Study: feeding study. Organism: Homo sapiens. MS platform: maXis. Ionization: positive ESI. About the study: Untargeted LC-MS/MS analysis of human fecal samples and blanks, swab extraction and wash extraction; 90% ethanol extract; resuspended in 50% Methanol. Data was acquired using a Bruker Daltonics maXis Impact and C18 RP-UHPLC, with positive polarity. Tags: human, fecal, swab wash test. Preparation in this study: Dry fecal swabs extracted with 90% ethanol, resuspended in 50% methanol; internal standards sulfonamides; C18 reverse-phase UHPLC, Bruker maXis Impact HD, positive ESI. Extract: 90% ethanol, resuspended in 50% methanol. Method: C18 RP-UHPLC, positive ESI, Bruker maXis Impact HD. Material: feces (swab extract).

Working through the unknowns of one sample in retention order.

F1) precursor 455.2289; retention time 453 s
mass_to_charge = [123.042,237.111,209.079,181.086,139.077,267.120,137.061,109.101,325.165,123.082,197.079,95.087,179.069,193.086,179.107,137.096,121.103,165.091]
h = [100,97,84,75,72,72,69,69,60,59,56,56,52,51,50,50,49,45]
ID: Likely formula C21H36O9 ([M+Na]+, ion C21H36NaO9+). A better scan would help confirm this. Confidence 0.83.
Peak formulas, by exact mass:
  95.087: C7H11+
  109.101: C8H13+
  121.103: C9H13+
  123.042: C5H8NaO2+
  137.061: C8H9O2+
  137.096: C9H13O+
  139.077: C8H11O2+
  165.091: C10H13O2+
  179.107: C11H15O2+
  181.086: C10H13O3+
  197.079: C8H14NaO4+

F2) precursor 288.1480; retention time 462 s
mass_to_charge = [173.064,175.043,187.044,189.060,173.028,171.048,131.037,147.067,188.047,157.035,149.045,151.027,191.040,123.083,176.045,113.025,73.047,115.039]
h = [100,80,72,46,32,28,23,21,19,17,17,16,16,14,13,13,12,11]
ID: No confident formula. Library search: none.

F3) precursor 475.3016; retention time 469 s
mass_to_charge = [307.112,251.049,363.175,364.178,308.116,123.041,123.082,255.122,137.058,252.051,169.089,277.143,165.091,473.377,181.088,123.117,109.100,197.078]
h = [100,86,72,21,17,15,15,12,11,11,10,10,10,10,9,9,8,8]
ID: Best ion formula, uncertain: C28H44O4P+. A better scan would help confirm this.

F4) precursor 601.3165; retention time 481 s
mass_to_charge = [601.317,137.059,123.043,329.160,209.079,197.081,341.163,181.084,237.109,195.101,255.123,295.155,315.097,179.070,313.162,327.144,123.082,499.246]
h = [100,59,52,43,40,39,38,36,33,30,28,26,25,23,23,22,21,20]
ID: No confident formula. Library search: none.

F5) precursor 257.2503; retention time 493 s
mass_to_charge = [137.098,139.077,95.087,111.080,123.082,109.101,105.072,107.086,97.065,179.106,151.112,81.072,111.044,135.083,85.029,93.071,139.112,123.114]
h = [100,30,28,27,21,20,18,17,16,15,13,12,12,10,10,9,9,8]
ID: Likely formula C16H32O2 ([M+H]+, ion C16H33O2+).

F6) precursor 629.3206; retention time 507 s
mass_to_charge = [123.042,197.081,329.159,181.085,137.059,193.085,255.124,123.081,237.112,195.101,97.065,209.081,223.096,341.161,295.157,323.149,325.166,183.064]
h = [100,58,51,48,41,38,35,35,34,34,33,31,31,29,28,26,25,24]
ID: No confident formula. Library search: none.

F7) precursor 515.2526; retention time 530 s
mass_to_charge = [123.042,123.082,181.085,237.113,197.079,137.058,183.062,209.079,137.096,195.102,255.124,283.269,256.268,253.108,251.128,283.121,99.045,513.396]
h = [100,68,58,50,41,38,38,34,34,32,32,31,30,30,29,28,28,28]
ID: No confident formula. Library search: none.

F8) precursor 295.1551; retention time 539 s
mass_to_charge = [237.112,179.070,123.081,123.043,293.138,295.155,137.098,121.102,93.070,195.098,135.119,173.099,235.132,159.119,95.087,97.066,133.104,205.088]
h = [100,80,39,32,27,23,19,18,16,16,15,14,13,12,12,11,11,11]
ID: Precursor loses C6H10O5 to 133.104. Low-mass fragments fit 137.098 C9H13O+, 121.102 C9H13+, 97.066 C6H9O+. No confident formula. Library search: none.

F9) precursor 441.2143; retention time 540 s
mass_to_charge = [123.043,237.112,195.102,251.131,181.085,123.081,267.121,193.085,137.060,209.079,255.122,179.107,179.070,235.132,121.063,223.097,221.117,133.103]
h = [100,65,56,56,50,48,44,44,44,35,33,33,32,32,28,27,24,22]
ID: Ranked ion formulas (unconfirmed): C23H29N4O5+, score 0.10. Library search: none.

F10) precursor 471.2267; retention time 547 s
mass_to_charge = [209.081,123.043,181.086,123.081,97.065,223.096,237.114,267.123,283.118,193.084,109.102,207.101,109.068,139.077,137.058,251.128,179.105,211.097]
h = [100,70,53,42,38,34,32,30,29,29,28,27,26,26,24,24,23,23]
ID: Low-mass fragments fit 109.102 C8H13+. Ranked ion formulas (unconfirmed): C23H35O10+, score 0.15. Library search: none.

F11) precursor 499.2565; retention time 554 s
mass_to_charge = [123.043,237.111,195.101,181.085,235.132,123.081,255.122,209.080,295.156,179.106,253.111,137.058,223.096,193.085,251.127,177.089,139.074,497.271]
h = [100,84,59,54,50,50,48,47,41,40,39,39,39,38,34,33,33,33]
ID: No confident formula. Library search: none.

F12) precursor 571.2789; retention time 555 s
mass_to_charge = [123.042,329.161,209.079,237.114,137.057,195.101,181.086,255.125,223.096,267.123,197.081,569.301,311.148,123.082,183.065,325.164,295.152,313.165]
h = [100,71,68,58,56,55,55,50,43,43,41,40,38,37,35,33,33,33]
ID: No confident formula. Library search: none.

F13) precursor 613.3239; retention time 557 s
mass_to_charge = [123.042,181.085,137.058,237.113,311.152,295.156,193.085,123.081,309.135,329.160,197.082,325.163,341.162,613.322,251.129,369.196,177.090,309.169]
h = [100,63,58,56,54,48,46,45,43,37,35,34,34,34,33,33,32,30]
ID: Ranked ion formulas (unconfirmed): C31H49O12+, score 0.20. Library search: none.

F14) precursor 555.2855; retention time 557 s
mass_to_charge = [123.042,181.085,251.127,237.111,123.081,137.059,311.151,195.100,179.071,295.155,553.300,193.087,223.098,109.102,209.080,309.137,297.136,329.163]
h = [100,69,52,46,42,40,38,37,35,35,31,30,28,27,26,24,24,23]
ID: Low-mass fragments fit 109.102 C8H13+. No confident formula. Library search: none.

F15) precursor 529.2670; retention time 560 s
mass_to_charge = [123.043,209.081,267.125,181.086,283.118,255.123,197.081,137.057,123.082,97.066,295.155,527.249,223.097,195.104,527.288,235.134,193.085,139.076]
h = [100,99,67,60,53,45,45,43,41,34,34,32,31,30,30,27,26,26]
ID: No confident formula. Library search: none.

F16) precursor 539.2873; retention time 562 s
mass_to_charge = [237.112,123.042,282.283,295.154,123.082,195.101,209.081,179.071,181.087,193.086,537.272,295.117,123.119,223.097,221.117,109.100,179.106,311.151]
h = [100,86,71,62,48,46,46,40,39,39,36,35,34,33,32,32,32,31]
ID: Low-mass fragments fit 123.119 C9H15+. No confident formula. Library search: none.

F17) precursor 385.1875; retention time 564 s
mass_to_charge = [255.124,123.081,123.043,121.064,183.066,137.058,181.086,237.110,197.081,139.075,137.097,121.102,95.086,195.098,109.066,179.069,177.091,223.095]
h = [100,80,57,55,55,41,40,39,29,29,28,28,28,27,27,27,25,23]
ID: Low-mass fragments fit 121.102 C9H13+, 95.086 C7H11+. Ranked ion formulas (unconfirmed): C19H29O8+, score 0.36; C20H25N4O4+, score 0.36. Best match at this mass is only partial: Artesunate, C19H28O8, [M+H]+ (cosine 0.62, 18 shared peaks).

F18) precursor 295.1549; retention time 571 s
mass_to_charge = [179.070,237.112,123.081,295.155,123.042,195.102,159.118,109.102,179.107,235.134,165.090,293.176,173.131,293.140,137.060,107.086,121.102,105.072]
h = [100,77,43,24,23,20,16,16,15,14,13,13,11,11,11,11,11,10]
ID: Precursor loses C2H4O2 to 235.134. Ranked ion formulas (unconfirmed): C16H23O5+, score 0.67. If right, neutral C16H22O5, [M+H]+. If C16H23O5+: peaks explained: 237.112 C13H17O4+, 235.134 C14H19O3+, 195.102 C11H15O3+, 179.107 C11H15O2+, 179.070 C10H11O3+, 173.131 C13H17+, 165.090 C10H13O2+, 159.118 C12H15+, 137.060 C8H9O2+, 123.042 C7H7O2+, 121.102 C9H13+, 109.102 C8H13+, 107.086 C8H11+. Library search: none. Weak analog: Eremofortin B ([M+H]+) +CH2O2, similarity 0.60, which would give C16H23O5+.

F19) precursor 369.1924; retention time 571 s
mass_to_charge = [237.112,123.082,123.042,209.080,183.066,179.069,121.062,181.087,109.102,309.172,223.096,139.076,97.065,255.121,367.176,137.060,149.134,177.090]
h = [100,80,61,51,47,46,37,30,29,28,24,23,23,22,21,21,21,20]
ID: Best ion formula, uncertain: C17H30NaO7+. A better scan would help confirm this. Confidence 0.62.
Peak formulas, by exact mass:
  97.065: C6H9O+
  109.102: C8H13+
  121.062: C6H10NaO+
  123.042: C5H8NaO2+
  137.060: C8H9O2+
  139.076: C8H11O2+
  149.134: C11H17+
  181.087: C10H13O3+
  183.066: C9H11O4+
  209.080: C9H14NaO4+
  223.096: C10H16NaO4+
  237.112: C11H18NaO4+
  309.172: C17H25O5+ loss of H5NaO2

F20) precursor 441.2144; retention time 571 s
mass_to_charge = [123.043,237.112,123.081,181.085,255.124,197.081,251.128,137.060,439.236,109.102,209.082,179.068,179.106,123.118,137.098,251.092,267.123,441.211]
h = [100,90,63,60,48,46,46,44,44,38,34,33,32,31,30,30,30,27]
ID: Best ion formula, uncertain: C20H34NaO9+. A better scan would help confirm this. Confidence 0.80.
Peak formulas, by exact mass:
  109.102: C8H13+
  123.118: C9H15+
  137.060: C8H9O2+
  179.068: C8H12NaO3+
  179.106: C11H15O2+
  197.081: C10H13O4+
  209.082: C11H13O4+
  251.128: C14H19O4+
  255.124: C13H19O5+
  441.211: C20H34NaO9+ (precursor)

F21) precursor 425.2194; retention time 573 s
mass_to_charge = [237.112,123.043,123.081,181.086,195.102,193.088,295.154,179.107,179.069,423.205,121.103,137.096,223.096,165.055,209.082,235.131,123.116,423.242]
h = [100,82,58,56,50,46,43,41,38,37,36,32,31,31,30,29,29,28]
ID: Best ion formula, uncertain: C20H34NaO8+. A better scan would help confirm this. Confidence 0.57.
Peak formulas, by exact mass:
  121.103: C9H13+
  137.096: C9H13O+
  165.055: C9H9O3+
  179.107: C11H15O2+
  181.086: C10H13O3+
  195.102: C11H15O3+
  209.082: C11H13O4+

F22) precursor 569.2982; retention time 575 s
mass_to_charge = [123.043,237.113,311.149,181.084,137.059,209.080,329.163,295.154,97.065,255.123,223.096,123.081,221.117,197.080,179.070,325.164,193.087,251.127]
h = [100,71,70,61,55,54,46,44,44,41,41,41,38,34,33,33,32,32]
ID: Ranked ion formulas (unconfirmed): C29H45O11+, score 0.14. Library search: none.

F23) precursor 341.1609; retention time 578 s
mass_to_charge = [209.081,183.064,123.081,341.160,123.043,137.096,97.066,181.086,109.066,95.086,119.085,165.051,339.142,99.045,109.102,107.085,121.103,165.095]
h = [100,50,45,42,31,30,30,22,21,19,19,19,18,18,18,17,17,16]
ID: Best ion formula, uncertain: C17H25O7+. A better scan would help confirm this. Confidence 0.62.
Peak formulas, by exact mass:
  95.086: C7H11+
  97.066: C6H9O+
  99.045: C5H7O2+
  107.085: C8H11+
  109.066: C7H9O+
  109.102: C8H13+
  119.085: C9H11+
  121.103: C9H13+
  123.043: C7H7O2+
  137.096: C9H13O+
  181.086: C10H13O3+
  183.064: C9H11O4+
  209.081: C11H13O4+
  341.160: C17H25O7+ (precursor)

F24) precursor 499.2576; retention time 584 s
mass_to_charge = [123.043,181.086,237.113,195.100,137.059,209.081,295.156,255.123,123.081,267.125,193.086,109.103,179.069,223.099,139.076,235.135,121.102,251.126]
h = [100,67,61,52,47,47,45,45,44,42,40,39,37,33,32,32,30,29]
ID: Low-mass fragments fit 121.102 C9H13+, 109.103 C8H13+. No confident formula. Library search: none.

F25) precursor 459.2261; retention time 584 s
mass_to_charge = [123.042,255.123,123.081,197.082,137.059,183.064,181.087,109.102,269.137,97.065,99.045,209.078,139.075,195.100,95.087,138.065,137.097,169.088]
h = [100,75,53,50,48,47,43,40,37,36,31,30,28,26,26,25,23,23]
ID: Low-mass fragments fit 109.102 C8H13+, 95.087 C7H11+. No confident formula. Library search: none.
